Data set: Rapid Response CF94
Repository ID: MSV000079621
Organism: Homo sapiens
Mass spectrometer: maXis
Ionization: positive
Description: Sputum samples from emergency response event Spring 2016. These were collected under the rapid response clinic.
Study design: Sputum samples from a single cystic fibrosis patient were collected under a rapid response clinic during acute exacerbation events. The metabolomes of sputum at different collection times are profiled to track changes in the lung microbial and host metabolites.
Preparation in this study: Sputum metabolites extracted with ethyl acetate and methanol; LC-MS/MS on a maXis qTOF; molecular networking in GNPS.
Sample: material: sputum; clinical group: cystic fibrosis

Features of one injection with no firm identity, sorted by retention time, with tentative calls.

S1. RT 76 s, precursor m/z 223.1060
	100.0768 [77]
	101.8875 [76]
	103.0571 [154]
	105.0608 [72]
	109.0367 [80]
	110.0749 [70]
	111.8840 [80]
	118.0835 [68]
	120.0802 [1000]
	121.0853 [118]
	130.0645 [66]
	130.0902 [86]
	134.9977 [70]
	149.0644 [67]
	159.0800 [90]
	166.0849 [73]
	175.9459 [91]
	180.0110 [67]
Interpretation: C11H15N2O3+; most likely C11H14N2O3 as [M+H]+. No structure assigned. Likely class: Carboxylic acids and derivatives. Estimated probability 0.82.
Ranked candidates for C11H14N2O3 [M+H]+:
- Glycyl-phenylalanine, NCC(=O)NC(Cc1ccccc1)C(=O)O 24%
- 2-(methylcarbamoylamino)-3-phenylpropanoic acid, CNC(=O)NC(Cc1ccccc1)C(=O)O 3%
- other 73%
Peaks:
- m/z 120.0802 C8H10N+
- m/z 130.0645 C9H8N+

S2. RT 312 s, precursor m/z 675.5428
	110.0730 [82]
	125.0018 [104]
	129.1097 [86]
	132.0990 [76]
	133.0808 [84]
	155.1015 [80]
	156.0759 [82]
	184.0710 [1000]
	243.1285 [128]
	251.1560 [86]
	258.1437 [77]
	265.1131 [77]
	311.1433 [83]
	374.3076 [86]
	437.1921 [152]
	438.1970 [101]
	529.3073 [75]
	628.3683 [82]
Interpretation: The ion is C37H76N2O6P+. Much of the strong signal is not assigned to this ion.

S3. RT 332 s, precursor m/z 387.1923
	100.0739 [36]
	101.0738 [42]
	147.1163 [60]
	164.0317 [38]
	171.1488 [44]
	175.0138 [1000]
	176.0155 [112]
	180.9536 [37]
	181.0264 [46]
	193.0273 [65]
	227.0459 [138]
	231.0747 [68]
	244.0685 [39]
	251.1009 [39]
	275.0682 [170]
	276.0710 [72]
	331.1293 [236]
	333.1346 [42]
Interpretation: Tentative composition C19H32O6P+.

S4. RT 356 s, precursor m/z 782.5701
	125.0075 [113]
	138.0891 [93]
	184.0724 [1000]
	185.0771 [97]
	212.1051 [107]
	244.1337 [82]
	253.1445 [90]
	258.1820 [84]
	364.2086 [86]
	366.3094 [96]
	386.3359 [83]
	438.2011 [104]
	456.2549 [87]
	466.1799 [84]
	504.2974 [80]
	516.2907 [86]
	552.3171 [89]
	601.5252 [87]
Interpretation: Likely the lipid PC 36:4 (C44H80NO8P, [M+H]+). Estimated probability 0.74.
Peaks:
- m/z 212.1051 C7H19NO4P+
- m/z 244.1337 C15H18NO2+
- m/z 253.1445 C14H21O4+

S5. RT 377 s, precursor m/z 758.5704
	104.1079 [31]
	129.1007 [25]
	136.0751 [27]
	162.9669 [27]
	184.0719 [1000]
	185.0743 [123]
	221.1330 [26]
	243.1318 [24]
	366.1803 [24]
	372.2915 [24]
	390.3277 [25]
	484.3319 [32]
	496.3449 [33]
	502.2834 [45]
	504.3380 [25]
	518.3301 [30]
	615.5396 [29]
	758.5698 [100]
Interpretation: The ion is C42H81NO8P+.

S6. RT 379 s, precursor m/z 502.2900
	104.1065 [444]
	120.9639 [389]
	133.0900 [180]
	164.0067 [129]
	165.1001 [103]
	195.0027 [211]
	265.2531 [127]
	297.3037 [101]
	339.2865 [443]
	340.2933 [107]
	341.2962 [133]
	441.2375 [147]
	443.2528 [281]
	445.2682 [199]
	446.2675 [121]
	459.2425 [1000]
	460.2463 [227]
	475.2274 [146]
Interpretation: The ion is C23H46NNaO7P+. Likely class: Glycerophospholipids. Estimated probability 0.97.
Peaks:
- m/z 104.1065 C5H14NO+
- m/z 195.0027 C3H9NaO6P+
- m/z 265.2531 C18H33O+
- m/z 339.2865 C19H40NaO3+
- m/z 441.2375 C21H39NaO6P+
- m/z 443.2528 C21H41NaO6P+
- m/z 445.2682 C21H43NaO6P+
- m/z 446.2675 C22H41NO6P+

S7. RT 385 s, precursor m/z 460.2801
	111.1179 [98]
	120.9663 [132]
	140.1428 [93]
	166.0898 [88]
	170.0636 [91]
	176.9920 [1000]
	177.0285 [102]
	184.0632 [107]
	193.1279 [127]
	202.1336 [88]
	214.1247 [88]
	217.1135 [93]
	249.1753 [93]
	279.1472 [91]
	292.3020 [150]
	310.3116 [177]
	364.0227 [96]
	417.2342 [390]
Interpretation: A weak lead: LPE O-16:1, C21H44NO6P, [M+Na]+. Estimated probability 0.50.
Peaks:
- m/z 140.1428 C9H18N+
- m/z 176.9920 C3H7NaO5P+
- m/z 177.0285 C4H11NaO4P+
- m/z 310.3116 C20H40NO+

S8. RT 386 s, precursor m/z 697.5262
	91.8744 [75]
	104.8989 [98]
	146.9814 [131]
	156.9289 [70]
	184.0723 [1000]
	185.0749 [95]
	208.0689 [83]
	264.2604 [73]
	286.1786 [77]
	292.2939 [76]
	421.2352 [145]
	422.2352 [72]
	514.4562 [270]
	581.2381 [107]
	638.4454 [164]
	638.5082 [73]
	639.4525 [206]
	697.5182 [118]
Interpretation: Tentative composition C39H74N2O6P+.

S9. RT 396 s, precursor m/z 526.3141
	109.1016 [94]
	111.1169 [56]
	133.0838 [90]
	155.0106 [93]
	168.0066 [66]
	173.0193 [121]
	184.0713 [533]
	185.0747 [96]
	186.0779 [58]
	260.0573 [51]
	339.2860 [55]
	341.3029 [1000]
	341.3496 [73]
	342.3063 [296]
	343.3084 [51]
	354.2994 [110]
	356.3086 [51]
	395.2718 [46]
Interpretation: The ion is C24H49NO9P+.

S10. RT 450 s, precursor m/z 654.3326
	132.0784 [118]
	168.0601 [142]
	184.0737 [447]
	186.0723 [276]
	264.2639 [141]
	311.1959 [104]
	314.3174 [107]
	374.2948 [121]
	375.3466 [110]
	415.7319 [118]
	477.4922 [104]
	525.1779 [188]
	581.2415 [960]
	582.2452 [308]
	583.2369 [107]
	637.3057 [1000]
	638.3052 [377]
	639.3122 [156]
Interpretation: Tentative composition C33H54NO8P2+. The call may need more than this one scan. Estimated probability 0.61.
Peaks:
- m/z 375.3466 C22H47O4+
- m/z 525.1779 C25H35O8P2+
- m/z 581.2415 C29H43O8P2+
- m/z 637.3057 C33H51O8P2+

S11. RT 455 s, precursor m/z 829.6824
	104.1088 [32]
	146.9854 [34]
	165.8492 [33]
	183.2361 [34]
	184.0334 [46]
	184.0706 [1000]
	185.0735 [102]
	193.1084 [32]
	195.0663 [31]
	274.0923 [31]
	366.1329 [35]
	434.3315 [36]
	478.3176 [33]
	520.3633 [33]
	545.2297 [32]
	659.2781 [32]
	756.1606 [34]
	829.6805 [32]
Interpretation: Tentative composition C47H94N2O7P+.

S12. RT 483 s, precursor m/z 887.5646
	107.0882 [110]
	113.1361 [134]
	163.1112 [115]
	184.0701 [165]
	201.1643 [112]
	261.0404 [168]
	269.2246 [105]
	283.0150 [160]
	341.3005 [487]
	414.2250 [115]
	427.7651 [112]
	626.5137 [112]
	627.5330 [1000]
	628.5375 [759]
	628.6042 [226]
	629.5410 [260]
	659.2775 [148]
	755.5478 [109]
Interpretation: C47H84O13P+; most likely C47H83O13P as [M+H]+. No structure assigned.

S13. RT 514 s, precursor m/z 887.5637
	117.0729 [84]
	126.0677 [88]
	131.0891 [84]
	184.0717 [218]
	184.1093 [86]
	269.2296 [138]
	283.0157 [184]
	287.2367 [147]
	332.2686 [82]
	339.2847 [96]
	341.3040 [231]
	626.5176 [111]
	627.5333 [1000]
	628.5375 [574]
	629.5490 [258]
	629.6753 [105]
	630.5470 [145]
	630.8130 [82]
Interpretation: Likely the lipid PI 38:4 (C47H83O13P, [M+H]+). Estimated probability 0.74.
Peaks:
- m/z 283.0157 C15H8O4P+
- m/z 287.2367 C20H31O+
- m/z 341.3040 C21H41O3+
- m/z 627.5333 C41H71O4+
- m/z 629.5490 C41H73O4+

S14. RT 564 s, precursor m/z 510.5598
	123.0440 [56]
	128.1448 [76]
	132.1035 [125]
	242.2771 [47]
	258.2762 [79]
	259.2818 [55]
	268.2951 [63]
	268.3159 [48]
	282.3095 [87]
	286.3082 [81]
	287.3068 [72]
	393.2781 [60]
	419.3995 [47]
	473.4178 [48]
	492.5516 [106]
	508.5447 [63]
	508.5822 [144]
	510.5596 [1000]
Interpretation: Tentative composition C34H72NO+. The call may need more than this one scan.

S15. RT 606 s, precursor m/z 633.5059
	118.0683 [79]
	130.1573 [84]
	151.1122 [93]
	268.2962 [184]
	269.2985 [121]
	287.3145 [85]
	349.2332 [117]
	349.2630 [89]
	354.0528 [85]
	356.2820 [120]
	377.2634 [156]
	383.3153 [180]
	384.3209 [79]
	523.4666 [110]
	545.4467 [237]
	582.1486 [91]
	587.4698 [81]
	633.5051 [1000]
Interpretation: Tentative composition C37H70NaO6+.

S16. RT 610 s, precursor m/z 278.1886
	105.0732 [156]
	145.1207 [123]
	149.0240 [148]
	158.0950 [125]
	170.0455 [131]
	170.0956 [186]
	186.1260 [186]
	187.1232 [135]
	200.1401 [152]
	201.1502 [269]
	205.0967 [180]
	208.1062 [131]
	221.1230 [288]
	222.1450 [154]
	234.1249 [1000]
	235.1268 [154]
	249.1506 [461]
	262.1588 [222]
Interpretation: Tentative composition C20H24N+. Much of the strong signal is not assigned to this ion.

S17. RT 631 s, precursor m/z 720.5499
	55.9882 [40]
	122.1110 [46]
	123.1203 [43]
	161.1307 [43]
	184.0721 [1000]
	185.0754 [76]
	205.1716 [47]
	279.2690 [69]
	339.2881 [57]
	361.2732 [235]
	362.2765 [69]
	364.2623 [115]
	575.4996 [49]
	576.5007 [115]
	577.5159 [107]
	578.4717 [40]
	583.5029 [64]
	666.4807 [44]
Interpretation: Likely the lipid PC 31:0 (C39H78NO8P, [M+H]+). Estimated probability 0.89.
Peaks:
- m/z 279.2690 C19H35O+
- m/z 339.2881 C21H39O3+
- m/z 361.2732 C23H37O3+
- m/z 576.5007 C36H66NO4+

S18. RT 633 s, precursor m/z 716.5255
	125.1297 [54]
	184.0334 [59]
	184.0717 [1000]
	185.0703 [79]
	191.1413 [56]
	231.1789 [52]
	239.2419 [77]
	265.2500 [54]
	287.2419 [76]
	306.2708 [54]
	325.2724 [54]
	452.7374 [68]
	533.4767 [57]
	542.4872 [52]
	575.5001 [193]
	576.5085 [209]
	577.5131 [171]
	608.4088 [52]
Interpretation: The ion is C39H75NO8P+.

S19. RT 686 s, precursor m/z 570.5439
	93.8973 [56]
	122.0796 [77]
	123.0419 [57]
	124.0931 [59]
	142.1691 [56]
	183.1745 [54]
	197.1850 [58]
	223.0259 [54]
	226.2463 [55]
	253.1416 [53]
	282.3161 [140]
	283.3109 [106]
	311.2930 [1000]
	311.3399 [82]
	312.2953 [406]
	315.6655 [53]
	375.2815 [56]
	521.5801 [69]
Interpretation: Tentative composition C35H72NO4+. Estimated probability 0.52.
Peaks:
- m/z 183.1745 C12H23O+
- m/z 282.3161 C19H40N+
- m/z 311.2930 C20H39O2+

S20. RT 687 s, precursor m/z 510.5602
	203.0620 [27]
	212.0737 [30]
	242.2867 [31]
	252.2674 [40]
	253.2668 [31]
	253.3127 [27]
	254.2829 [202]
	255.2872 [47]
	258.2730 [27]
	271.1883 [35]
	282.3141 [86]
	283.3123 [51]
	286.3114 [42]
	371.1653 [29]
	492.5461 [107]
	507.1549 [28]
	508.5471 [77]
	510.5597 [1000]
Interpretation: Tentative composition C34H72NO+.

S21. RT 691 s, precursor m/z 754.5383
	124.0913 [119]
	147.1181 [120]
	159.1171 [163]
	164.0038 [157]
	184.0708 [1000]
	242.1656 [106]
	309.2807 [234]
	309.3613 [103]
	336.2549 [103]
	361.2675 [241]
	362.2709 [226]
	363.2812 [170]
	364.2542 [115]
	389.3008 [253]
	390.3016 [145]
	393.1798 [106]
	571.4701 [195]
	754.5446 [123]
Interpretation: Tentative composition C42H77NO8P+.

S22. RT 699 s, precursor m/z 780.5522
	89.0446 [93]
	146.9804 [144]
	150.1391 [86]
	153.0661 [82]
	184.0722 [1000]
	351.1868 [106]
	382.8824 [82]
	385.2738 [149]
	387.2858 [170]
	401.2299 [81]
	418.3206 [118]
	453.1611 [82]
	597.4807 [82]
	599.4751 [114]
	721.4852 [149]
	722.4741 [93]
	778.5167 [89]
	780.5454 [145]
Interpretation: Tentative composition C44H79NO8P+. Likely class: Glycerophospholipids. Estimated probability 0.74.
Peaks:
- m/z 385.2738 C25H37O3+
- m/z 401.2299 C17H38O8P+
- m/z 722.4741 C40H69NO8P+
- m/z 780.5454 C44H79NO8P+ (precursor)

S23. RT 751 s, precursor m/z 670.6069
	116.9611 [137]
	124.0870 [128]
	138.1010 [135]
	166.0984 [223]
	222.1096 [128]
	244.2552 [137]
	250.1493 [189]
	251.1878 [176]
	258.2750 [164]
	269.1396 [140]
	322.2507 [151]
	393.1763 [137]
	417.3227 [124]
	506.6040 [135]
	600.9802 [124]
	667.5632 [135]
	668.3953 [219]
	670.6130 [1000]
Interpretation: The ion is C42H81NNaO3+. Another ion of the same compound would help confirm this.

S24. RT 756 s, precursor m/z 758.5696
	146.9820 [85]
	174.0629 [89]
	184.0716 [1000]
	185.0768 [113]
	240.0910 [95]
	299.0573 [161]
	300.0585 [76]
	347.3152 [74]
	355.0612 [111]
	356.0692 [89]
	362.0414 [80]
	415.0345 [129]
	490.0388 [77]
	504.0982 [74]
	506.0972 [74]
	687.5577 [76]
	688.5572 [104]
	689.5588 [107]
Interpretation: The ion is C42H81NO8P+.

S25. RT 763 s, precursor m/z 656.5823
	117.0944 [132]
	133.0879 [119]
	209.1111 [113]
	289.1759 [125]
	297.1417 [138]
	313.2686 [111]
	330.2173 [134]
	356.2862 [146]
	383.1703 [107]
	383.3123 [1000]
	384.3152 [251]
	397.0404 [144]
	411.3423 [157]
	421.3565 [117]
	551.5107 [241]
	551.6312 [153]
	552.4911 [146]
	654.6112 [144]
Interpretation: Tentative composition C39H78NO6+. Much of the strong signal is not assigned to this ion.

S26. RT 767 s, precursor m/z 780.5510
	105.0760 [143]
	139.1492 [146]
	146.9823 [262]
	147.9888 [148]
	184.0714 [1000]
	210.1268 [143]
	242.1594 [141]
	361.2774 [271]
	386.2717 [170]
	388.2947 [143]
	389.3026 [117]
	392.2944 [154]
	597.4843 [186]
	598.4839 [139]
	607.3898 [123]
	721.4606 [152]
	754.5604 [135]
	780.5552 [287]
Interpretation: Tentative composition C42H80NNaO8P+. Another ion of the same compound would help confirm this. Estimated probability 0.84.
Peaks:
- m/z 146.9823 C2H5NaO4P+
- m/z 210.1268 C15H16N+
- m/z 361.2774 C26H35N+•
- m/z 388.2947 C19H44NNaO3P+
- m/z 389.3026 C23H42NaO3+
- m/z 392.2944 C27H38NO+
- m/z 780.5552 C42H80NNaO8P+ (precursor)

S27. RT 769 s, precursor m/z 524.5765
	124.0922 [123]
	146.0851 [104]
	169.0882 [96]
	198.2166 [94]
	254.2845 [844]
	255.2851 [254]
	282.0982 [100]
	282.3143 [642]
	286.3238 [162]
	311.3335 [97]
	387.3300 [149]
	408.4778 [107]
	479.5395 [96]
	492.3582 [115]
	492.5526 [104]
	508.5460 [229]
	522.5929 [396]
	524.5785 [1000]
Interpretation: Tentative composition C35H74NO+.
